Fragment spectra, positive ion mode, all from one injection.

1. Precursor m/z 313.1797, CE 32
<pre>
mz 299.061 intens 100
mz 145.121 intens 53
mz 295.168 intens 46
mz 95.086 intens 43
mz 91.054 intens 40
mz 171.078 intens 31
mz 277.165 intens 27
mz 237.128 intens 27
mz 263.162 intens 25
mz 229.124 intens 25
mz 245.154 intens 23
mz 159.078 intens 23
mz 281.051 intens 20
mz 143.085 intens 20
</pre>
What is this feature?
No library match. Formula: undetermined. Small ions: 143.085 C11H11+, 95.086 C7H11+, 91.054 C7H7+. Often a marker: 91.054 (benzyl or tropylium); isomers are possible. Retention 11.3 min.

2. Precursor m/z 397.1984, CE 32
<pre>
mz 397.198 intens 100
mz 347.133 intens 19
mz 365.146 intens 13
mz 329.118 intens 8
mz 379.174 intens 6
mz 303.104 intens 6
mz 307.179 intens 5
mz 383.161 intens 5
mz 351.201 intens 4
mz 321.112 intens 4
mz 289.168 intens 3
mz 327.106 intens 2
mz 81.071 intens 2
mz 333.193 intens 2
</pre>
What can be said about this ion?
Composition C22H30NaO5+; not identified further. A better scan would help confirm this. The spectrum may be mixed. Retention 11.3 min.

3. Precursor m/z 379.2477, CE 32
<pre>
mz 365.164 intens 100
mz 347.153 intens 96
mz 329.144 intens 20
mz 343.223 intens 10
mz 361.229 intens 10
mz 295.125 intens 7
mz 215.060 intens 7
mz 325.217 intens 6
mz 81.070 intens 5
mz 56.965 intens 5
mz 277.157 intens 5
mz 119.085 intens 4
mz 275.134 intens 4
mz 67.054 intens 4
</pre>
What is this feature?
Composition C22H35O5+; not identified further. A better scan would help confirm this. Some main peaks are unassigned, so the spectrum may be mixed. Retention 11.3 min.

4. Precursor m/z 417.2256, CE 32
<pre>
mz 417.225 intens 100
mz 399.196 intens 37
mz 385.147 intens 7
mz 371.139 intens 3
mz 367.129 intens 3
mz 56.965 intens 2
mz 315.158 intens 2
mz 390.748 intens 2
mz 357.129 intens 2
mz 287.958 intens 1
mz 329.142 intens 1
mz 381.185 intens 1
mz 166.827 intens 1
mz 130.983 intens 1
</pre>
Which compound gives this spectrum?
Tentative composition C22H34NaO6+. A better scan would help confirm this. Retention 11.3 min.

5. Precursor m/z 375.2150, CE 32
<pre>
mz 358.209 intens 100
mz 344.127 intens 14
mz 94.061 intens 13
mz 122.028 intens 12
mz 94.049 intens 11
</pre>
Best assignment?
Composition C20H32NaO5+; not identified further. A better scan would help confirm this. Retention 11.3 min.

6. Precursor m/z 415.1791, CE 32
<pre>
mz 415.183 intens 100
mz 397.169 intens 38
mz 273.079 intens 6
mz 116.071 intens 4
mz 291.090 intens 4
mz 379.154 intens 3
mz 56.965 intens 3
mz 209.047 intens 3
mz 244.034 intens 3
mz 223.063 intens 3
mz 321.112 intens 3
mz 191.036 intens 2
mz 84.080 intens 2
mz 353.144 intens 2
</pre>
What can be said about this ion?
Likely metal adduct ion. Confidence 0.50. Retention 11.3 min.

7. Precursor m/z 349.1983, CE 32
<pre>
mz 349.199 intens 100 "precursor"
mz 331.189 intens 10 "C18H28NaO4+ (H2O lost)"
mz 313.176 intens 3
mz 305.147 intens 2
mz 302.785 intens 2
mz 79.054 intens 2 "C6H7+"
</pre>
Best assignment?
Tentative composition C18H30NaO5+. Confidence 0.74. Retention 11.3 min.
Candidates for C18H30O5 [M+Na]+, with the chance of each: 2,3-Dinor-PGE1, CCCCCC(O)C=CC1C(O)CC(=O)C1CCCCC(=O)O, p=0.13 | none of these, p=0.87

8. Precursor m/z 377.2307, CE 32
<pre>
mz 377.230 intens 100 "precursor"
mz 359.220 intens 16 "C20H32NaO4+ (H2O lost)"
mz 341.211 intens 8
mz 323.201 intens 4
mz 363.138 intens 3
mz 81.070 intens 2 "C6H9+"
mz 345.132 intens 2
mz 91.055 intens 2 "C7H7+"
mz 211.113 intens 2
mz 93.070 intens 2 "C7H9+"
mz 99.080 intens 2 "C6H11O+"
mz 143.088 intens 2
mz 201.127 intens 2 "C14H17O+"
mz 171.119 intens 1
</pre>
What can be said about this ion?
C20H34NaO5+; most likely C20H34O5 as [M+Na]+. No structure assigned. A better scan would help confirm this. Confidence 0.89. Retention 11.3 min.
Candidates for C20H34O5 [M+Na]+, with the chance of each: dinoprost, CCCCCC(O)C=CC1C(O)CC(O)C1CC=CCCCC(=O)O, p=0.14 | 5-F2c-IsoP, CCCCCC=CCC1C(O)CC(O)C1C=CC(O)CCCC(=O)O, p=0.03 | CC1(O)CC23CC1CCC2C(C)(O)C1CC(O)C(C)(C)C1(O)C(O)C3, p=0.03 | none of these, p=0.80

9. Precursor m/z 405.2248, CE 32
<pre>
mz 405.225 intens 100 "precursor"
mz 373.198 intens 2 "C20H30NaO5+ (CH4O lost)"
mz 387.214 intens 1 "C21H32NaO5+ (H2O lost)"
mz 387.125 intens 1
mz 351.201 intens 1
mz 369.210 intens 1
</pre>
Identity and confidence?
Tentative composition C21H34NaO6+. Confidence 0.89. Retention 11.3 min.

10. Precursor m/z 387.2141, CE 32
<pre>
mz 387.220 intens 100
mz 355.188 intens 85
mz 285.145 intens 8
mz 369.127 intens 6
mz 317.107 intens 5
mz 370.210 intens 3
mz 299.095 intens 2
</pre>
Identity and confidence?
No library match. Candidate ion formulas, none certain: C21H32NaO5+ (score 0.13, explains 53%). Mass differences fit CH4O to 355.188. Retention 11.3 min.

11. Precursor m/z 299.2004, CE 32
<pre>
mz 299.202 intens 100 "precursor"
mz 281.195 intens 15
mz 171.116 intens 10 "C13H15+"
mz 143.086 intens 10 "C11H11+"
mz 157.101 intens 9 "C12H13+"
mz 201.128 intens 7 "C14H17O+ (C6H10O lost)"
mz 169.101 intens 7 "C13H13+"
mz 183.119 intens 7
mz 159.118 intens 7
mz 185.134 intens 6
mz 131.086 intens 6 "C10H11+"
mz 145.101 intens 6 "C11H13+"
mz 129.070 intens 6 "C10H9+"
mz 197.134 intens 5
</pre>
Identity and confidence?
Composition C20H27O2+; not identified further. Confidence 1.00. Retention 11.3 min.
Candidates for C20H30O4 [M+H-2H2O]+, with the chance of each: Prostaglandin J2, CCCCCC(O)C=CC1C(=O)C=CC1CC=CCCCC(=O)O, p=0.12 | none of these, p=0.88

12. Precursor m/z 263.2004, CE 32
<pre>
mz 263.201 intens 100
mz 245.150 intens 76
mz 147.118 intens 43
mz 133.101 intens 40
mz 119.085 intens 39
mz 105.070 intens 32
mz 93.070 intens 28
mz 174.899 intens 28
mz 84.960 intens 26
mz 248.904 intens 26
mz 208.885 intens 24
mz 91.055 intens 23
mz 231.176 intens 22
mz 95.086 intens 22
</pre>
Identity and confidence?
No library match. Formula: undetermined. Small ions: 133.101 C10H13+, 119.085 C9H11+, 105.070 C8H9+, 95.086 C7H11+, 93.070 C7H9+, 91.055 C7H7+. Often a marker: 91.055 (benzyl or tropylium); isomers are possible. Retention 11.3 min.

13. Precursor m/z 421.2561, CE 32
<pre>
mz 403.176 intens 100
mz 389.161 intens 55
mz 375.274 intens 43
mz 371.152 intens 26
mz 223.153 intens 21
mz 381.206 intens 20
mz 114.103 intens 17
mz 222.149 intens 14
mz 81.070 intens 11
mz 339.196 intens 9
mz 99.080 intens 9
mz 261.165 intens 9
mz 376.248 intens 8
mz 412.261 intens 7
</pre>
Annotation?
Tentative composition C22H38NaO6+. A better scan would help confirm this. The spectrum may be mixed. Retention 11.3 min.

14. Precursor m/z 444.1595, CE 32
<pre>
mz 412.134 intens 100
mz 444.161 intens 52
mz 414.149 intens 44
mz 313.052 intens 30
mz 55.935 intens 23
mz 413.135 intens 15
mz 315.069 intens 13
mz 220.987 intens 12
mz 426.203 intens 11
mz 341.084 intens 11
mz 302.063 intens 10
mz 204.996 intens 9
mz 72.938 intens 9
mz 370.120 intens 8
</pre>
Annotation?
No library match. Candidate ion formulas, none certain: C22H26N3O5S+ (score 0.10, explains 71%). Mass differences fit CH2O to 414.149, CH4O to 412.134. Retention 11.3 min.

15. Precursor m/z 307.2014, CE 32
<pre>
mz 182.118 intens 100 "C10H16NO2+"
mz 122.097 intens 30 "C8H12N+"
mz 247.181 intens 26 "C15H23N2O+ (C2H4O2 lost)"
mz 220.882 intens 16
mz 275.199 intens 15
mz 131.087 intens 11
mz 218.867 intens 10
mz 177.126 intens 9
mz 229.200 intens 9
mz 191.106 intens 9 "C12H15O2+"
mz 105.069 intens 9 "C8H9+"
mz 145.104 intens 9
mz 289.188 intens 9
mz 69.070 intens 9 "C5H9+"
</pre>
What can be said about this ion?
Tentative composition C17H27N2O3+. Confidence 0.76. Retention 11.3 min.

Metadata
Source: Homo sapiens
Instrument: Thermo Q Exactive HF-X Orbitrap
Sample: birth outcome: Not-live birth; material: seminal plasma; clinical group: low semen quality; seminal quality: LSQ; chromatography: Reversed phase; Acquity UPLC HSS T3 C18 (100 x 2.1mm, 1.8um)
Title: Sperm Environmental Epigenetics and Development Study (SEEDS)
